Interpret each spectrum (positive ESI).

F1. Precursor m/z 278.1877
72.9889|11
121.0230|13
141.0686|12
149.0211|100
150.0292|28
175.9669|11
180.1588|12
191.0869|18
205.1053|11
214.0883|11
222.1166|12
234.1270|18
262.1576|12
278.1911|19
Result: Small ions: 141.0686 C11H9+. Retention time: 779 s.

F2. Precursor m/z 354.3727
96.0777|4
102.0599|4
122.0745|4
130.1197|4
144.0468|4
159.1651|4
160.0363|4
186.1836|4 "C11H24NO+"
247.9316|4
284.2946|64 "C18H38NO+ loss of C5H10"
284.3523|4
285.2970|14
313.2168|4
354.3730|100 "C23H48NO+ precursor"
Result: C23H48NO+; most likely C23H47NO as [M+H]+. No structure assigned. Confidence 0.94. Retention time: 827 s.
Chance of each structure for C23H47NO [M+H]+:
N-dodecylundecanamide, CCCCCCCCCCCCNC(=O)CCCCCCCCCC (0.05)
N-(3-methylbutyl)octadecanamide, CCCCCCCCCCCCCCCCCC(=O)NCCC(C)C (0.05)
amylamine-C18:0, CCCCCCCCCCCCCCCCCC(=O)NCCCCC (0.04)
none of these (0.86)

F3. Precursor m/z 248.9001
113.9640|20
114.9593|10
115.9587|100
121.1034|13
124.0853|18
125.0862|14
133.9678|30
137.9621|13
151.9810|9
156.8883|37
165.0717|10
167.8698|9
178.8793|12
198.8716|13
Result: Likely inorganic or metal-containing ion. Confidence 0.80. Retention time: 993 s.

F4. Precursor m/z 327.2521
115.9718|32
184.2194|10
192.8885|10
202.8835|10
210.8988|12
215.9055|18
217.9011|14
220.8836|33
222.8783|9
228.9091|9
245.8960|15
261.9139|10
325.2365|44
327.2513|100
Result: Tentative composition C19H35O4+. Retention time: 955 s.

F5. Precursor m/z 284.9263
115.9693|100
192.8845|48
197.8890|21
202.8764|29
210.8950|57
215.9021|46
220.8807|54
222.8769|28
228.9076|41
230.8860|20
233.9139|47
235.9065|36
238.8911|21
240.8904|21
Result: Likely inorganic or metal-containing ion. Confidence 0.65. Retention time: 931 s.

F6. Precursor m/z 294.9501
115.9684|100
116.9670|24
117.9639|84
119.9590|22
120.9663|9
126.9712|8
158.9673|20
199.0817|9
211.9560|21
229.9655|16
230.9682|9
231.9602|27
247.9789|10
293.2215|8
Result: Likely inorganic or metal-containing ion. Confidence 0.65. Retention time: 909 s.

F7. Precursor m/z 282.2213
95.0826|9
106.0655|9 "C7H8N+"
109.1019|8
134.0957|100 "C9H12N+"
149.1309|8
150.0253|10
169.0908|7
175.1082|6
200.8647|9
210.1279|18 "C15H16N+ loss of C5H12"
211.1354|17 "C15H17N+•"
230.8751|9
264.9781|6
282.2210|85 "C20H28N+ precursor"
Result: Tentatively DBDPA, CC(C)(C)c1ccc(Nc2ccc(C(C)(C)C)cc2)cc1 or a related isomer (C20H27N, [M+H]+). Class: Benzene and substituted derivatives. Confidence 0.56. Retention time: 734 s.
Chance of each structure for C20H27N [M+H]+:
DBDPA, CC(C)(C)c1ccc(Nc2ccc(C(C)(C)C)cc2)cc1 (0.47)
N-phenyl-4-(2,4,4-trimethylpentan-2-yl)aniline, CC(C)(C)CC(C)(C)c1ccc(Nc2ccccc2)cc1 (0.21)
none of these (0.32)

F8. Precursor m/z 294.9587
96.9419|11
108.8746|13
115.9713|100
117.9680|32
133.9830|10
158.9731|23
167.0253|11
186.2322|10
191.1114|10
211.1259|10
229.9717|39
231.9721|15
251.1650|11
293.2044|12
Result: Likely inorganic or metal-containing ion. Confidence 0.65. Retention time: 963 s.

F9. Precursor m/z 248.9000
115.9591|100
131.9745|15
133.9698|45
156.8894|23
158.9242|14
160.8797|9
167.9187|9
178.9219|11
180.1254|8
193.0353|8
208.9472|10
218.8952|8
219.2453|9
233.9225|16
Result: Likely inorganic or metal-containing ion. Confidence 0.80. Retention time: 997 s.

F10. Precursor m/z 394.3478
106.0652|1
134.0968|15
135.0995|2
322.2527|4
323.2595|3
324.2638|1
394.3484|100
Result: Ranked ion formulas (unconfirmed): C28H44N+ (79% of fragment height). The first would be C28H43N as [M+H]+. If C28H44N+: assigned ions: 322.2527 C23H32N+, 134.0968 C9H12N+. Retention time: 846 s.

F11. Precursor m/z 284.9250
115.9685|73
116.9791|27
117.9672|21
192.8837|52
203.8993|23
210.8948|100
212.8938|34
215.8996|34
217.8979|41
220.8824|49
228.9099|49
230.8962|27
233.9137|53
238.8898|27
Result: Likely inorganic or metal-containing ion. Confidence 0.65. Retention time: 929 s.

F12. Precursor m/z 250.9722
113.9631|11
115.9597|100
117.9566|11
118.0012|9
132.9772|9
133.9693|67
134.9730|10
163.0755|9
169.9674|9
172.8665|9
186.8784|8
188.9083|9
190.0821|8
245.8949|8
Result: Likely inorganic or metal-containing ion. Confidence 0.65. Retention time: 1009 s.

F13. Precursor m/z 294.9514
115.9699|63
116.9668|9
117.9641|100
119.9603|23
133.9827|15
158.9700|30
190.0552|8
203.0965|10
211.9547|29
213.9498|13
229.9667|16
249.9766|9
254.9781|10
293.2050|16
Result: Likely inorganic or metal-containing ion. Confidence 0.65. Retention time: 915 s.

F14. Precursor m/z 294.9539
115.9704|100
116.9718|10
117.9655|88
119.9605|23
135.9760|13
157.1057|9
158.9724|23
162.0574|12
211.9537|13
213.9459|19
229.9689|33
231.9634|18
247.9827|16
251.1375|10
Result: Likely inorganic or metal-containing ion. Confidence 0.65. Retention time: 918 s.

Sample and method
Organism: Homo sapiens
Mass spectrometer: maXis
Preparation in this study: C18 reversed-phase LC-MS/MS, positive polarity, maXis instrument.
Sample: method: C18 LC-MS/MS, positive mode, maXis; material: stool; clinical group: inflammatory bowel disease
Dataset: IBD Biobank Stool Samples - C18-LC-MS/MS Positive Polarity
